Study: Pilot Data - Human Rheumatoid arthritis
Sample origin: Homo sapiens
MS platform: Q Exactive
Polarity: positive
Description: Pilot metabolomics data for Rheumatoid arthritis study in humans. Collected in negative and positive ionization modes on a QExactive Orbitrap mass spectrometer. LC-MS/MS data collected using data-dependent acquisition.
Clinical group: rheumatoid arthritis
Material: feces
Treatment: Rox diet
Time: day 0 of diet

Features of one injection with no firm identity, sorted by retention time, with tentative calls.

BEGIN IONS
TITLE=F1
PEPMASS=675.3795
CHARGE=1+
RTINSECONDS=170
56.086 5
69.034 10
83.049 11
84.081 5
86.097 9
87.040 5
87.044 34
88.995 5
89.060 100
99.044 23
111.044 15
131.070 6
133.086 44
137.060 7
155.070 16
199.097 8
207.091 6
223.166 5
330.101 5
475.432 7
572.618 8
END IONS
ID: Tentative composition C30H59O16+. (p = 0.72).
Assigned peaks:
  m/z 69.034 C4H5O+
  m/z 83.049 C5H7O+
  m/z 87.044 C4H7O2+
  m/z 89.060 C4H9O2+
  m/z 99.044 C5H7O2+
  m/z 111.044 C6H7O2+
  m/z 131.070 C6H11O3+
  m/z 133.086 C6H13O3+
  m/z 137.060 C8H9O2+
  m/z 155.070 C8H11O3+
  m/z 199.097 C10H15O4+
Ranked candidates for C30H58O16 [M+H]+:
  OCCOCCOCCOCCOCCOCCOC1COC2C(OCCOCCOCCOCCOCCOCCO)COC12 (in silico) 7%
  OCCOCCOCCOCCOCCOCCOCCOC1COC2C(OCCOCCOCCOCCOCCO)COC12 (in silico) 4%
  something else 89%

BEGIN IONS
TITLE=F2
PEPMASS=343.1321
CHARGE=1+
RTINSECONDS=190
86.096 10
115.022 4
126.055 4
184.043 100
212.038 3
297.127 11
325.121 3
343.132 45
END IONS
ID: Tentative composition C15H23N2O5S+. Likely class: Carboxylic acids and derivatives. (p = 0.66).
Assigned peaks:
  m/z 86.096 C5H12N+
  m/z 115.022 C5H7OS+
  m/z 126.055 C6H8NO2+
  m/z 184.043 C8H10NO2S+
  m/z 297.127 C14H21N2O3S+
  m/z 343.132 C15H23N2O5S+ (precursor)

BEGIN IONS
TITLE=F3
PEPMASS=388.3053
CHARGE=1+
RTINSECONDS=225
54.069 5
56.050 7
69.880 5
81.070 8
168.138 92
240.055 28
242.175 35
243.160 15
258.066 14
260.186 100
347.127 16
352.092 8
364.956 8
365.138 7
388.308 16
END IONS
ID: Tentative composition C21H42NO5+. (p = 0.76).
Assigned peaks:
  m/z 56.050 C3H6N+
  m/z 81.070 C6H9+
  m/z 168.138 C10H18NO+
  m/z 242.175 C13H24NO3+
  m/z 243.160 C13H23O4+
  m/z 260.186 C13H26NO4+
  m/z 388.308 C21H42NO5+ (precursor)

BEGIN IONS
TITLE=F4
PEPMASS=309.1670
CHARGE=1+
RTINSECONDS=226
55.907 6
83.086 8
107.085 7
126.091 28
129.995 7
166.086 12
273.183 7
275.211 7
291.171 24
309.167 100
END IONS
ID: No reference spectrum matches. No formula scored well. By mass alone: 126.091 C7H12NO+, 107.085 C8H11+, 83.086 C6H11+.

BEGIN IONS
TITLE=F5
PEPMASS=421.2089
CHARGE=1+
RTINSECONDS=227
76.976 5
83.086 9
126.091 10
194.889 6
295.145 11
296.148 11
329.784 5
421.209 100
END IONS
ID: Ion C23H30N2NaO4+, likely [M+Na]+ of C23H30N2O4; structure open. This ion alone may not settle the call. (p = 0.79).
Assigned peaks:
  m/z 83.086 C6H11+
  m/z 126.091 C7H12NO+
  m/z 295.145 C18H19N2O2+
  m/z 421.209 C23H30N2NaO4+ (precursor)

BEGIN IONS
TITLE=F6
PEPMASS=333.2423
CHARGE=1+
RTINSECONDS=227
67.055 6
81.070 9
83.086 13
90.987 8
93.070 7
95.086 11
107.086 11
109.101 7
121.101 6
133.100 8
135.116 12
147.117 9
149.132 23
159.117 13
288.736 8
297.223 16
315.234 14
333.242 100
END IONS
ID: Tentatively Alfaxalone, CC(=O)C1CCC2C3CCC4CC(O)CCC4(C)C3C(=O)CC12C (C21H32O3, [M+H]+). (p = 0.52).
Assigned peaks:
  m/z 67.055 C5H7+
  m/z 81.070 C6H9+
  m/z 83.086 C6H11+
  m/z 93.070 C7H9+
  m/z 95.086 C7H11+
  m/z 107.086 C8H11+
  m/z 109.101 C8H13+
  m/z 121.101 C9H13+
  m/z 133.100 C10H13+
  m/z 135.116 C10H15+
  m/z 147.117 C11H15+
  m/z 149.132 C11H17+
  m/z 159.117 C12H15+
  m/z 333.242 C21H33O3+ (precursor)
Ranked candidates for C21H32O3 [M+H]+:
  Alfaxalone, CC(=O)C1CCC2C3CCC4CC(O)CCC4(C)C3C(=O)CC12C 52%
  CC12CCC(O)CC1CCC1C2=CCC2(C)C(C(=O)CO)CCC12 15%
  CC(=O)C12OC1CC1C3CCC4CC(O)CCC4(C)C3CCC12C 4%
  CC12CC3OC3CC1CCC1C2CCC2(C)C(C(=O)CO)CCC12 3%
  something else 26%

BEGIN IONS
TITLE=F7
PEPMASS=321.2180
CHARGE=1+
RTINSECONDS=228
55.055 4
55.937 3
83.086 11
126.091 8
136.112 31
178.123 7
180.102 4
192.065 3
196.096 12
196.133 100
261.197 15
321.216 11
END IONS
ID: Tentative composition C18H29N2O3+. (p = 0.81).
Assigned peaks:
  m/z 55.055 C4H7+
  m/z 83.086 C6H11+
  m/z 126.091 C7H12NO+
  m/z 136.112 C9H14N+
  m/z 178.123 C11H16NO+
  m/z 196.096 C10H14NO3+
  m/z 196.133 C11H18NO2+
  m/z 261.197 C16H25N2O+
  m/z 321.216 C18H29N2O3+ (precursor)

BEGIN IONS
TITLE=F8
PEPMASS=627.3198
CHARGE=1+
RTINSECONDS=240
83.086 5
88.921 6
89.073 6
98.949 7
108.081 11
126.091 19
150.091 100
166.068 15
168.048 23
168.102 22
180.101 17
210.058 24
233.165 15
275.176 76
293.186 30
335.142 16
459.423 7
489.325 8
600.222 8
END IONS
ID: Ion C33H47N4O6S+, likely [M+H]+ of C33H46N4O6S; structure open. (p = 0.80).
Assigned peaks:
  m/z 83.086 C6H11+
  m/z 108.081 C7H10N+
  m/z 126.091 C7H12NO+
  m/z 150.091 C9H12NO+
  m/z 166.068 C9H12NS+
  m/z 168.048 C8H10NOS+
  m/z 168.102 C9H14NO2+
  m/z 180.101 C10H14NO2+
  m/z 210.058 C10H12NO2S+
  m/z 233.165 C14H21N2O+
  m/z 275.176 C16H23N2O2+
  m/z 293.186 C16H25N2O3+

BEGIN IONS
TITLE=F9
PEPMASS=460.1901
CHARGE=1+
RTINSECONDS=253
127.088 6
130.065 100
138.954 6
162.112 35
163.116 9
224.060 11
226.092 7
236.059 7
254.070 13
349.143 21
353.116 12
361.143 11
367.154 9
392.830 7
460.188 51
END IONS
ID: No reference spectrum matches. No formula scored well. By mass alone: 162.112 C7H16NO3+, 130.065 C9H8N+.

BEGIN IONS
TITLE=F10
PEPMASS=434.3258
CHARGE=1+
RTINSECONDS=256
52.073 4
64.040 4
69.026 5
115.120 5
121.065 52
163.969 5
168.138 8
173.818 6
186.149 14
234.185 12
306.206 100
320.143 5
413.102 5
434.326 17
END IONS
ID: Tentative composition C26H44NO4+. (p = 0.84).
Assigned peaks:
  m/z 64.040 CH6NO2+
  m/z 121.065 C8H9O+
  m/z 168.138 C10H18NO+
  m/z 186.149 C10H20NO2+
  m/z 234.185 C15H24NO+
  m/z 306.206 C18H28NO3+
  m/z 434.326 C26H44NO4+ (precursor)

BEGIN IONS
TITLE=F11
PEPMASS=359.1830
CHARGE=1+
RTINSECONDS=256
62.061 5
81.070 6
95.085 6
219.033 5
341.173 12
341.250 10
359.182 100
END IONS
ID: Tentative composition C19H28NaO5+. (p = 0.77).
Assigned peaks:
  m/z 81.070 C6H9+
  m/z 95.085 C7H11+
  m/z 341.173 C19H26NaO4+
  m/z 359.182 C19H28NaO5+ (precursor)

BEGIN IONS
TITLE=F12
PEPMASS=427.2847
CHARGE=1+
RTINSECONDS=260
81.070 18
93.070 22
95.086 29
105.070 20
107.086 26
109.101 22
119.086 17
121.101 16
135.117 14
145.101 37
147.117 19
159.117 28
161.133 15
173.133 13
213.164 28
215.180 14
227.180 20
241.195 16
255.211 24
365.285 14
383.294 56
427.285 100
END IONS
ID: Tentative composition C27H39O4+. (p = 0.54).
Assigned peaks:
  m/z 81.070 C6H9+
  m/z 93.070 C7H9+
  m/z 95.086 C7H11+
  m/z 105.070 C8H9+
  m/z 107.086 C8H11+
  m/z 109.101 C8H13+
  m/z 119.086 C9H11+
  m/z 121.101 C9H13+
  m/z 135.117 C10H15+
  m/z 145.101 C11H13+
  m/z 147.117 C11H15+
  m/z 159.117 C12H15+
  m/z 161.133 C12H17+
  m/z 173.133 C13H17+
  m/z 213.164 C16H21+
  m/z 215.180 C16H23+
  m/z 227.180 C17H23+
  m/z 241.195 C18H25+
  m/z 255.211 C19H27+
  m/z 383.294 C26H39O2+
  m/z 427.285 C27H39O4+ (precursor)

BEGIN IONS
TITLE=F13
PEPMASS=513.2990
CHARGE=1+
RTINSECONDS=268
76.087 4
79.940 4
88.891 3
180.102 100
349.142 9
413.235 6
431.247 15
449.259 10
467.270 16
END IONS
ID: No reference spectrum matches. Tentative formulas, best first: C26H45N2O6S+, score 0.35.

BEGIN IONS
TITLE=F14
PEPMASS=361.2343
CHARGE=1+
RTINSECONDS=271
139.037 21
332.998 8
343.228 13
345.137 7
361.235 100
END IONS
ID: Composition C20H34NaO4+; not identified further.

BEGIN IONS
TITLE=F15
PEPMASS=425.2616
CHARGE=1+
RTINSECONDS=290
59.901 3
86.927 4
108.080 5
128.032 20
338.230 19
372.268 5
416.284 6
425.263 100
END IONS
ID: Tentative composition C20H38N2NaO6+. (p = 0.74).
Assigned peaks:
  m/z 128.032 C3H7NNaO3+
  m/z 338.230 C17H33NNaO4+
  m/z 425.263 C20H38N2NaO6+ (precursor)

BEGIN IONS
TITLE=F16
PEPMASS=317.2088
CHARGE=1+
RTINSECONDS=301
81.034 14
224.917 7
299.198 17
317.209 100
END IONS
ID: Tentative composition C18H30NaO3+. (p = 0.84).
Assigned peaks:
  m/z 81.034 C5H5O+
  m/z 299.198 C18H28NaO2+
  m/z 317.209 C18H30NaO3+ (precursor)

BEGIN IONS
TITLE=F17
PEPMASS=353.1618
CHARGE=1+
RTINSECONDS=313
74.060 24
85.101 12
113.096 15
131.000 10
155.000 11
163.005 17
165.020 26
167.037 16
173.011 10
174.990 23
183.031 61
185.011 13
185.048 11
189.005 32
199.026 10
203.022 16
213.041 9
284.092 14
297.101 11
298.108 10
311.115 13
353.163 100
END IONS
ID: Likely metal adduct ion. (p = 0.63)

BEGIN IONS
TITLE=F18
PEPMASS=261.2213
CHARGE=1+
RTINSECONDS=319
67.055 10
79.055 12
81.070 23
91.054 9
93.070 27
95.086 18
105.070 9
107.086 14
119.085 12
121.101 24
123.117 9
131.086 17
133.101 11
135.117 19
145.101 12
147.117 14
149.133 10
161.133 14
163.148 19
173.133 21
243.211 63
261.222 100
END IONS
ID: A weak lead: FA 18:3, C18H30O2, [M+H-H2O]+. (p = 0.54).
Assigned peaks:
  m/z 67.055 C5H7+
  m/z 79.055 C6H7+
  m/z 81.070 C6H9+
  m/z 91.054 C7H7+
  m/z 93.070 C7H9+
  m/z 95.086 C7H11+
  m/z 105.070 C8H9+
  m/z 107.086 C8H11+
  m/z 119.085 C9H11+
  m/z 121.101 C9H13+
  m/z 123.117 C9H15+
  m/z 131.086 C10H11+
  m/z 133.101 C10H13+
  m/z 135.117 C10H15+
  m/z 145.101 C11H13+
  m/z 147.117 C11H15+
  m/z 149.133 C11H17+
  m/z 161.133 C12H17+
  m/z 163.148 C12H19+
  m/z 173.133 C13H17+
  m/z 243.211 C18H27+
  m/z 261.222 C18H29O+ (precursor)

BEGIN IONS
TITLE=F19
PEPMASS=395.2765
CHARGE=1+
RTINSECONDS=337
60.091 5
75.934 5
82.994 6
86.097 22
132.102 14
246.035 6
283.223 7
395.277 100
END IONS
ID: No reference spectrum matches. No formula scored well. By mass alone: 132.102 C6H14NO2+, 86.097 C5H12N+.

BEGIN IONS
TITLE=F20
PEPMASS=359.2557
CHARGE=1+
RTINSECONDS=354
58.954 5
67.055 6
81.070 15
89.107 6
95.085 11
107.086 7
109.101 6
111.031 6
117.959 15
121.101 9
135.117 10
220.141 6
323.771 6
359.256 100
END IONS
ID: Composition C21H36NaO3+; not identified further. This ion alone may not settle the call. (p = 0.91).
Assigned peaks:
  m/z 67.055 C5H7+
  m/z 81.070 C6H9+
  m/z 95.085 C7H11+
  m/z 107.086 C8H11+
  m/z 109.101 C8H13+
  m/z 121.101 C9H13+
  m/z 135.117 C10H15+
  m/z 359.256 C21H36NaO3+ (precursor)

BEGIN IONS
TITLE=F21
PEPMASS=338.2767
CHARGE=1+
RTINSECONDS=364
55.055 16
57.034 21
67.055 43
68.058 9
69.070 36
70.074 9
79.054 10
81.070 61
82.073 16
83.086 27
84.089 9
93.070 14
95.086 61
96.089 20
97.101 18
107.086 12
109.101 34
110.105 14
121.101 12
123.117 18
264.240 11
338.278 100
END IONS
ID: A weak lead: MG 18:2, C21H38O4, [M+H-H2O]+. The selected precursor is its M+1 isotope peak. (p = 0.65)

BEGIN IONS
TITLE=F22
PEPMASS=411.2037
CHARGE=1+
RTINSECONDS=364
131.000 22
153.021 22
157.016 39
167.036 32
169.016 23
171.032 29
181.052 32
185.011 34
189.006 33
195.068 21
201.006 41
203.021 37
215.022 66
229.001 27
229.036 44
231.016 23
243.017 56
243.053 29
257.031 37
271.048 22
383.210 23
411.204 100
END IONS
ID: Likely metal adduct ion. (p = 0.74)
